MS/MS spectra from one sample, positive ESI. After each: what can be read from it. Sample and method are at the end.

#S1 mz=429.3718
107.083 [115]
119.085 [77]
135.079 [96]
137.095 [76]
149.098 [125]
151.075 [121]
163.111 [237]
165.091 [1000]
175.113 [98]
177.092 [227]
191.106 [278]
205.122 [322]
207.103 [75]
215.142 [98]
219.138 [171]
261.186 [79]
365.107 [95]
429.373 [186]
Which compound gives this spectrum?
Best ion formula, uncertain: C29H49O2+. RT = 600 s.
Ranked candidates: C=C(C)CCCC(C)CCCC(C)CCCC1(C)CCc2c(C)c(O)c(C)c(C)c2O1 as [M+H]+ 30% | Tocopherylquinone, CC1=C(C)C(=O)C(CCC(C)(O)CCCC(C)CCCC(C)CCCC(C)C)=C(C)C1=O as [M+H-H2O]+ 8% | C=C(C)C(CCC(C)CCCC(C)C)CCC1(C)CCc2c(C)c(O)c(C)c(C)c2O1 as [M+H]+ 6% | none of these 56%
Peaks: 429.373 = C29H49O2+ precursor | 261.186 = C17H25O2+ | 219.138 = C14H19O2+ | 215.142 = C15H19O+ | 205.122 = C13H17O2+ | 191.106 = C12H15O2+ | 177.092 = C11H13O2+ | 175.113 = C12H15O+ | 165.091 = C10H13O2+ | 163.111 = C11H15O+ | 151.075 = C9H11O2+ | 149.098 = C10H13O+ | 137.095 = C9H13O+ | 119.085 = C9H11+

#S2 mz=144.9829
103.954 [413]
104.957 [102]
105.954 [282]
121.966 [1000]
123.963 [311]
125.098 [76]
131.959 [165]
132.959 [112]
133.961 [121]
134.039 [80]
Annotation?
Reads as inorganic or metal-containing ion. RT = 677 s

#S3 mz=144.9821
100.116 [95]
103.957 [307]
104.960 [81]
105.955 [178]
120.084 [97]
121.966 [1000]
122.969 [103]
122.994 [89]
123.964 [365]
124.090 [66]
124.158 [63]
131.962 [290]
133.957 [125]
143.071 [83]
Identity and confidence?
Reads as inorganic or metal-containing ion. RT = 772 s

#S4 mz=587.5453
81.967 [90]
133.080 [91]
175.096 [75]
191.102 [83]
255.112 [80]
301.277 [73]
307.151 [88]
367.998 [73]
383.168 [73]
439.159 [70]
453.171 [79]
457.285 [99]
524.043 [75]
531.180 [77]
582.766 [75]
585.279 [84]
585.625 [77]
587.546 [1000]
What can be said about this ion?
The ion is C36H72N2NaO2+. Another ion of the same compound would help confirm this. RT = 736 s

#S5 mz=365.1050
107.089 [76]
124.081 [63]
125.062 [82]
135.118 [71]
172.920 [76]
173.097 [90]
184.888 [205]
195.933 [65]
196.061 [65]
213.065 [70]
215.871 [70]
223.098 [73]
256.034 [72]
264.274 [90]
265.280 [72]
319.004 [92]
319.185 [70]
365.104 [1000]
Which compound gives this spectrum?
Best ion formula, uncertain: C12H22NaO11+. A better scan would help confirm this. RT = 584 s

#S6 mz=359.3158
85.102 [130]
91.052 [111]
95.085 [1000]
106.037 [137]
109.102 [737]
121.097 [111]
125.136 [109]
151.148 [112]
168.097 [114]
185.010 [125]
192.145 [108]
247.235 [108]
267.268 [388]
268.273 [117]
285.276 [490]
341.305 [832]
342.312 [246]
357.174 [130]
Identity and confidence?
Ion C21H43O4+, likely [M+H]+ of C21H42O4; structure open. RT = 508 s.
Peaks: 341.305 = C21H41O3+ (loss of H2O) | 267.268 = C18H35O+ (loss of C3H8O3) | 151.148 = C11H19+ | 109.102 = C8H13+ | 95.085 = C7H11+ | 85.102 = C6H13+

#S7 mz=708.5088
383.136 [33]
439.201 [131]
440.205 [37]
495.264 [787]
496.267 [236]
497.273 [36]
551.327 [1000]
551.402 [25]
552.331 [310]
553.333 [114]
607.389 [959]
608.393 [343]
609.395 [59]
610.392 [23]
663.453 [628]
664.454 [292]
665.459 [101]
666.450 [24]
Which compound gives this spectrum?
Neutral losses: C2H7N to 663.453. Formula candidates: C40H70NO9+ (score 0.10, explains 97%). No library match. RT = 655 s

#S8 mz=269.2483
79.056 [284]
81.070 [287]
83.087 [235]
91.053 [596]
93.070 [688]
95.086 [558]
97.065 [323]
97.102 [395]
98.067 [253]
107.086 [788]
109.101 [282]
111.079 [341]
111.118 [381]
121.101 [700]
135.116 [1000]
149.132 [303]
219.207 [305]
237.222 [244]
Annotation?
Probably FA 16:1 methyl ester, C17H32O2, as [M+H]+. RT = 530 s.
Peaks: 237.222 = C16H29O+ (loss of CH4O) | 135.116 = C10H15+ | 121.101 = C9H13+ | 111.118 = C8H15+ | 111.079 = C7H11O+ | 109.101 = C8H13+ | 107.086 = C8H11+ | 97.102 = C7H13+ | 97.065 = C6H9O+ | 95.086 = C7H11+ | 93.070 = C7H9+ | 83.087 = C6H11+ | 81.070 = C6H9+

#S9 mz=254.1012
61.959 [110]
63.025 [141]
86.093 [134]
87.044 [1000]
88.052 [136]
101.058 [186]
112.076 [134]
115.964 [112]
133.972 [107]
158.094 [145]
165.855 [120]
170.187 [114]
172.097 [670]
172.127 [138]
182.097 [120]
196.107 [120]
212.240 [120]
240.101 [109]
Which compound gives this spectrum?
Ion C10H17NNaO5+, likely [M+Na]+ of C10H17NO5; structure open. Likely class: Carboxylic acids and derivatives. A better scan would help confirm this. RT = 823 s.
Ranked candidates for C10H17NO5 [M+Na]+: 2-[acetyl(2-acetyloxyethyl)amino]ethyl acetate, CC(=O)OCCN(CCOC(C)=O)C(C)=O 37% | none of these 63%
Peaks: 172.097 = C8H14NO3+ (loss of C2H3NaO2) | 158.094 = C9H13NNa+ (loss of CH4O5) | 112.076 = C6H10NO+ | 101.058 = C5H9O2+ | 87.044 = C4H7O2+ | 63.025 = C5H3+

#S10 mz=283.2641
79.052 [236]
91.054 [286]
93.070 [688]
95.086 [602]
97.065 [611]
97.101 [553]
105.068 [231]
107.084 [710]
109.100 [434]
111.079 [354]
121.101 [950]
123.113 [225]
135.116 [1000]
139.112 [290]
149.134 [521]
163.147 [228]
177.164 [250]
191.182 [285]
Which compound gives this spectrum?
Ion C18H35O2+, likely [M+H]+ of C18H34O2; structure open. Likely class: Fatty Acyls. RT = 510 s.
Peaks: 149.134 = C11H17+ | 139.112 = C9H15O+ | 135.116 = C10H15+ | 121.101 = C9H13+ | 111.079 = C7H11O+ | 109.100 = C8H13+ | 107.084 = C8H11+ | 97.101 = C7H13+ | 97.065 = C6H9O+ | 95.086 = C7H11+ | 93.070 = C7H9+ | 91.054 = C7H7+

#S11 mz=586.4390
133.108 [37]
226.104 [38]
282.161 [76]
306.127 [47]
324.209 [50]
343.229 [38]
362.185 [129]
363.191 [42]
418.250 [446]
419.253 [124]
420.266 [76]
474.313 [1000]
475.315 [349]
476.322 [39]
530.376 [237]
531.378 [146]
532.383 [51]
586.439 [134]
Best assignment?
Ion C36H61NO3P+, likely [M+H]+ of C36H60NO3P; structure open. Likely class: Benzene and substituted derivatives. RT = 628 s.
Ranked candidates for C36H60NO3P [M+H]+: CCCCN(CCCC)P(=O)(Oc1ccc(C(C)(C)C)cc1C(C)(C)C)Oc1ccc(C(C)(C)C)cc1C(C)(C)C (in silico) 11% | CC(C)(C)c1cc(C(C)(C)C)c(OP(N)(=O)Oc2c(C(C)(C)C)cc(C(C)(C)C)cc2C(C)(C)C)c(C(C)(C)C)c1 (in silico) 3% | none of these 86%
Peaks: 586.439 = C36H61NO3P+ precursor | 530.376 = C32H53NO3P+ (loss of C4H8) | 474.313 = C28H45NO3P+ | 420.266 = C24H39NO3P+ | 418.250 = C24H37NO3P+ | 362.185 = C20H29NO3P+

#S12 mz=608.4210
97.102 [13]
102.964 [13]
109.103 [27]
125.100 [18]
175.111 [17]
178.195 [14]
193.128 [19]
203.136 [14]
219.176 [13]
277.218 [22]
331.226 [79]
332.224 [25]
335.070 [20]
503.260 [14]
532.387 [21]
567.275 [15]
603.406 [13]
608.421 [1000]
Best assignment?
Best ion formula, uncertain: C36H60NNaO3P+. Another ion of the same compound would help confirm this. RT = 627 s

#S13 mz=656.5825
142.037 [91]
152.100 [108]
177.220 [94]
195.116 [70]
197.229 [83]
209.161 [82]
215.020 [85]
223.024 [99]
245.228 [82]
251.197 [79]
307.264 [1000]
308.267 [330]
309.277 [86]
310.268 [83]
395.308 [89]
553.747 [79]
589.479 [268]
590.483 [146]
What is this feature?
Best ion formula, uncertain: C39H78NO6+. RT = 668 s.
Peaks: 309.277 = C20H37O2+ | 307.264 = C20H35O2+ | 245.228 = C18H29+ | 195.116 = C15H15+

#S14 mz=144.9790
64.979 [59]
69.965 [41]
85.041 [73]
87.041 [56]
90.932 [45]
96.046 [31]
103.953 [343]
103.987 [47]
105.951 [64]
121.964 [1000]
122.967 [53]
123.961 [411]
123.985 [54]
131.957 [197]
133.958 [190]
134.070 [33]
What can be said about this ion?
Reads as inorganic or metal-containing ion. RT = 841 s

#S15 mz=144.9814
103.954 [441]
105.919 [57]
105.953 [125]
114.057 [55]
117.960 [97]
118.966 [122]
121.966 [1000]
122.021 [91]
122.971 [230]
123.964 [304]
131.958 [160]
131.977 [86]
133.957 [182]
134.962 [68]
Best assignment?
Reads as inorganic or metal-containing ion. RT = 804 s

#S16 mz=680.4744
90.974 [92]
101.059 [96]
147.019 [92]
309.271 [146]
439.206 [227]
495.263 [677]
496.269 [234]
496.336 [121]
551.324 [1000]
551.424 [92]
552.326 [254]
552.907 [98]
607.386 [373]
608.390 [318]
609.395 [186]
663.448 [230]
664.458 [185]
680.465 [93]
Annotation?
Best ion formula, uncertain: C42H67NO4P+. Likely class: Organic phosphoric acids and derivatives. A better scan would help confirm this. RT = 658 s.
Peaks: 608.390 = C37H55NO4P+ (loss of C5H12) | 607.386 = C38H56O4P+ (loss of C4H11N) | 551.324 = C34H48O4P+ | 495.263 = C30H40O4P+ | 439.206 = C26H32O4P+

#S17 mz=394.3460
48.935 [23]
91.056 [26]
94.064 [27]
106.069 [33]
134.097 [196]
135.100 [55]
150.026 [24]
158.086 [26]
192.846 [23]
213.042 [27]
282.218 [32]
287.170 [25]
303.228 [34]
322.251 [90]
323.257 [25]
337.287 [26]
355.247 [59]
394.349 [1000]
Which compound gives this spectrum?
The ion is C28H44N+. A better scan would help confirm this. RT = 590 s

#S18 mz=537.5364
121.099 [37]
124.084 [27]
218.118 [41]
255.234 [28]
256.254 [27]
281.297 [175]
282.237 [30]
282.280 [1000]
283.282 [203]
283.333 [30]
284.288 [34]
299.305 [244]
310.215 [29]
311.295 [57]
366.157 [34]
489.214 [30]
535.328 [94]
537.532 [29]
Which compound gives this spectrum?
Tentatively N-[2-(hexadecanoylamino)ethyl]hexadecanamide, CCCCCCCCCCCCCCCC(=O)NCCNC(=O)CCCCCCCCCCCCCCC or a related isomer (C34H68N2O2, [M+H]+). Likely class: Fatty Acyls. RT = 673 s.
Ranked candidates for C34H68N2O2 [M+H]+: N-[2-(hexadecanoylamino)ethyl]hexadecanamide, CCCCCCCCCCCCCCCC(=O)NCCNC(=O)CCCCCCCCCCCCCCC 64% | none of these 36%
Peaks: 537.532 = C34H69N2O2+ precursor | 311.295 = C20H39O2+ | 299.305 = C18H39N2O+ | 282.280 = C18H36NO+ | 281.297 = C18H37N2+

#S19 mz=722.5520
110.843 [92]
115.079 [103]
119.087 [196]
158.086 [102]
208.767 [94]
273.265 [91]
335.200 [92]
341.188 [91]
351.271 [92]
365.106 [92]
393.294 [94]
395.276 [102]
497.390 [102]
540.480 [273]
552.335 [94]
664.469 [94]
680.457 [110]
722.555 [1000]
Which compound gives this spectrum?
Best ion formula, uncertain: C40H77NNaO8+. Another ion of the same compound would help confirm this. RT = 590 s

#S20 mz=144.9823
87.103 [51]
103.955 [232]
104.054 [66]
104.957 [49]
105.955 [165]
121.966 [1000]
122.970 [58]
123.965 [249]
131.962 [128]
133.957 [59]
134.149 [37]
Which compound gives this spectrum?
Reads as inorganic or metal-containing ion. RT = 836 s

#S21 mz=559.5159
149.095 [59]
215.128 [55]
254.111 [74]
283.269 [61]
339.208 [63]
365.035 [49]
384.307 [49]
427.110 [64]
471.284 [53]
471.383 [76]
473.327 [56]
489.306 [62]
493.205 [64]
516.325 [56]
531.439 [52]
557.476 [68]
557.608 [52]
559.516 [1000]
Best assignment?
The ion is C34H68N2NaO2+. Another ion of the same compound would help confirm this. RT = 676 s

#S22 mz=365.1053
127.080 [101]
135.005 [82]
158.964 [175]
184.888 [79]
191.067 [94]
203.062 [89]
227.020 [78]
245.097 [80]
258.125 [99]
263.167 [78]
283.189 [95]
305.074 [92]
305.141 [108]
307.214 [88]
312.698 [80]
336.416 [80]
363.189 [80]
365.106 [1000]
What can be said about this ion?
Best ion formula, uncertain: C12H22NaO11+. A better scan would help confirm this. RT = 837 s

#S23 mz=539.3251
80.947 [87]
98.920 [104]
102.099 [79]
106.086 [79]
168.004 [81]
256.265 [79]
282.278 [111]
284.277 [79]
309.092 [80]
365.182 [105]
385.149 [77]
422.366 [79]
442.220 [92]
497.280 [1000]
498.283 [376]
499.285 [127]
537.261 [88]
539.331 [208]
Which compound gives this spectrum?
Ion C31H49NaO4P+, likely [M+Na]+ of C31H49O4P; structure open. Likely class: Organic phosphoric acids and derivatives. Another ion of the same compound would help confirm this. RT = 581 s.
Peaks: 539.331 = C31H49NaO4P+ precursor | 497.280 = C28H43NaO4P+ (loss of C3H6)

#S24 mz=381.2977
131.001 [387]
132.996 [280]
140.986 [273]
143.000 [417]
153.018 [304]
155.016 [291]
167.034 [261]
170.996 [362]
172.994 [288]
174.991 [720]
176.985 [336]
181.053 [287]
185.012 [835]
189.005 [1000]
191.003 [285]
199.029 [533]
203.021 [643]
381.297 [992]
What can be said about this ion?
The ion is C21H42NaO4+. Another ion of the same compound would help confirm this. Much of the strong signal is not assigned to this ion. RT = 508 s

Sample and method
Source: Homo sapiens
MS platform: maXis
Study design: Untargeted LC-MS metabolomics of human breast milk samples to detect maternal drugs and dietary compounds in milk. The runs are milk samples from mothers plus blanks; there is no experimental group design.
Run details: method: RPLC positive mode, maXis impact HD; material: breast milk
Data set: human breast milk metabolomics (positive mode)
Keywords: breast milk, prenatal, drugs
